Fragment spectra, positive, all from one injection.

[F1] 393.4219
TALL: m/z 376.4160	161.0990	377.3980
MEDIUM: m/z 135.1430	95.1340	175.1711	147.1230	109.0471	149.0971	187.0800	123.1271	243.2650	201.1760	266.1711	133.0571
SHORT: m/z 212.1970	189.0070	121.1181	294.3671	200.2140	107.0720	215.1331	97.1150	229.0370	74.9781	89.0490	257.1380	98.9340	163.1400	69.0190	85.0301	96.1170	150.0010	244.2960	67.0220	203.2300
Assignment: No confident formula. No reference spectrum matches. RT = 24.4 min

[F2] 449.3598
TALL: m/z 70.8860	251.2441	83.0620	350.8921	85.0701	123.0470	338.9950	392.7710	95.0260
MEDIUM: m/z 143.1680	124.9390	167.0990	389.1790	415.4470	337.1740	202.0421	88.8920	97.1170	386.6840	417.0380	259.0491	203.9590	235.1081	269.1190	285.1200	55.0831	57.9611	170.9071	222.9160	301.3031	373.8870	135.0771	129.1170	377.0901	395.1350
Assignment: The ion is C26H50NaO4+. Another ion of the same compound would help confirm this. Much of the strong signal is not assigned to this ion. RT = 24.4 min

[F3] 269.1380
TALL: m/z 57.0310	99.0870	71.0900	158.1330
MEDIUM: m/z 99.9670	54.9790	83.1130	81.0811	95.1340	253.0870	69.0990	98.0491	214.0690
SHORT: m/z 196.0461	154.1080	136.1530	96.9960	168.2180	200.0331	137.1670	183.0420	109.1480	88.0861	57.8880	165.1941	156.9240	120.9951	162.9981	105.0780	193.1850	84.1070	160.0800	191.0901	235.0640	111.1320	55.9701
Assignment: No confident formula. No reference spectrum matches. RT = 24.3 min

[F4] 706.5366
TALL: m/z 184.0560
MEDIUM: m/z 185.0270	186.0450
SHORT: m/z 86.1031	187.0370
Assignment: Ion formula probably C38H77NO8P+. This scan alone may not settle the call. RT = 24.3 min

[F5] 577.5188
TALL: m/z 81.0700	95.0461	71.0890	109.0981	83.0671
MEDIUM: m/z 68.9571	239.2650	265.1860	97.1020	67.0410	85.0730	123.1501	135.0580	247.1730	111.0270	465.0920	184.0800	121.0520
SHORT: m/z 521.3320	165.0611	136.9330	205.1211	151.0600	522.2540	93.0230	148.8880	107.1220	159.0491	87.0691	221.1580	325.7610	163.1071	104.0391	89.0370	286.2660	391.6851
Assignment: The ion is C37H69O4+. This scan alone may not settle the call. RT = 24.4 min

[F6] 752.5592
TALL: m/z 571.5101 [C41H65N+•]	184.0300	146.9270	549.5400
MEDIUM: m/z 695.5031	86.0891
SHORT: m/z 680.5170 [C43H71NO3P+ (H8O4 lost)]	439.2470	185.0850	95.1190	70.9700	123.1330	81.0881	736.5820
Assignment: Ion formula probably C43H79NO7P+. RT = 24.4 min

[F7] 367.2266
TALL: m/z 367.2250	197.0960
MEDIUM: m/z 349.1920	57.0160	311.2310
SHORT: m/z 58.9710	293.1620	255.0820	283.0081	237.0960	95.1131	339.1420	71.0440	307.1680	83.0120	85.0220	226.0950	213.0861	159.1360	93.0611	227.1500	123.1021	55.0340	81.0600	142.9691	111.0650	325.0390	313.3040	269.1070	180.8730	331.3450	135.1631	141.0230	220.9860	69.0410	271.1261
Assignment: Ion formula probably C24H31O3+. RT = 24.3 min

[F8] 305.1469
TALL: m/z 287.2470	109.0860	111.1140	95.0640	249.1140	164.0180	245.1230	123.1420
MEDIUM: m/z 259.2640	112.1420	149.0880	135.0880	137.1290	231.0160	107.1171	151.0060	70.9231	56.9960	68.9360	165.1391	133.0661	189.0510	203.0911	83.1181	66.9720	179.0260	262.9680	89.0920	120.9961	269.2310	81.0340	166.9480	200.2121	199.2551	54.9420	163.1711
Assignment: Ion formula probably C14H22N2NaO4+. Another ion of the same compound would help confirm this. RT = 24.3 min

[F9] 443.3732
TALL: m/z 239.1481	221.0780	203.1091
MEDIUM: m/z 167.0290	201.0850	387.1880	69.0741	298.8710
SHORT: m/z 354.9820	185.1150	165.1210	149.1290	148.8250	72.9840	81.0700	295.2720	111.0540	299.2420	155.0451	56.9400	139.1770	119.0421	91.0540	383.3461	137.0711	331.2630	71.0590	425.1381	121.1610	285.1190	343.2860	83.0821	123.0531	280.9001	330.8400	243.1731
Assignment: No confident formula. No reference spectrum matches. RT = 24.3 min

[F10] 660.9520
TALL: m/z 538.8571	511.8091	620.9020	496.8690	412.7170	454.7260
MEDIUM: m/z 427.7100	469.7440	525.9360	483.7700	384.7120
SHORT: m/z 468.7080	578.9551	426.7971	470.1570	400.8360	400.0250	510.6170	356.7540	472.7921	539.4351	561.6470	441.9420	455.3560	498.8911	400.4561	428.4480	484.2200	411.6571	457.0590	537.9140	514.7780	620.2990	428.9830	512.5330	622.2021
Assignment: Likely inorganic or metal-containing ion. RT = 24.3 min

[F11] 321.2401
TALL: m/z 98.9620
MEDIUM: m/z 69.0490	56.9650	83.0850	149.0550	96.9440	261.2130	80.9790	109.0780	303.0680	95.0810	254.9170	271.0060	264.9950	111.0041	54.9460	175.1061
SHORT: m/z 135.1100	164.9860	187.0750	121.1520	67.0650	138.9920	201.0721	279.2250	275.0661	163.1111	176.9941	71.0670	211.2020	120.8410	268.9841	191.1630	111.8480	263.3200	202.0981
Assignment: No confident formula. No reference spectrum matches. RT = 24.3 min

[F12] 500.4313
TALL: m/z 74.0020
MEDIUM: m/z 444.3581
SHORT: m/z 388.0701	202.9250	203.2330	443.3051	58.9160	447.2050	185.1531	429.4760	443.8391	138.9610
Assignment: Ion formula probably C29H58NO5+. RT = 24.3 min

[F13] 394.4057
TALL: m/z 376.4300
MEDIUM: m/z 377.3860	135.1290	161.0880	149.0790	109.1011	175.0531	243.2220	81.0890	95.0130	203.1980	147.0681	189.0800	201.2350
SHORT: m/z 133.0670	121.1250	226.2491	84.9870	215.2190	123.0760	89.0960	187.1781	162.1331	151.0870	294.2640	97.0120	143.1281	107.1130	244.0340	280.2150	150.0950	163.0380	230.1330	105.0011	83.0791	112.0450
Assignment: No confident formula. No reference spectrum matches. RT = 24.3 min

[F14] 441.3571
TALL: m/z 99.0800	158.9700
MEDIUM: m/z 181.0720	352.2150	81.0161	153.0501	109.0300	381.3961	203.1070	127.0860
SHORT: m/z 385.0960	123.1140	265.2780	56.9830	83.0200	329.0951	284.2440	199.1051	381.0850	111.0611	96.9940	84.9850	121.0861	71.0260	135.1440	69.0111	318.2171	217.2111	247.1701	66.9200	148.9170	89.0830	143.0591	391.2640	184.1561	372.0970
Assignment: No confident formula. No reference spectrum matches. RT = 24.4 min

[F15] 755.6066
TALL: m/z 184.0750 [C12H10NO+]	572.5390 [C38H70NO2+]	146.9760
MEDIUM: m/z 550.5820	696.6100
SHORT: m/z 571.5140	185.0450	549.4670	695.5060	147.9040	70.9560	570.6020	95.1271	572.1010
Assignment: Likely formula C43H83N2O6P ([M+H]+, ion C43H84N2O6P+). RT = 24.3 min

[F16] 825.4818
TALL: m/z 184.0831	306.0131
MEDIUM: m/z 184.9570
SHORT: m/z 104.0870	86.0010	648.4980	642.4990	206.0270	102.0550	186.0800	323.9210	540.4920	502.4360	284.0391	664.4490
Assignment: Ion formula probably C44H76KNaO8P+. Another ion of the same compound would help confirm this. RT = 24.3 min

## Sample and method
Source: Homo sapiens
Acquired on: Orbitrap Eclipse
Method: MS/MS in quadrupole linear ion trap
Material: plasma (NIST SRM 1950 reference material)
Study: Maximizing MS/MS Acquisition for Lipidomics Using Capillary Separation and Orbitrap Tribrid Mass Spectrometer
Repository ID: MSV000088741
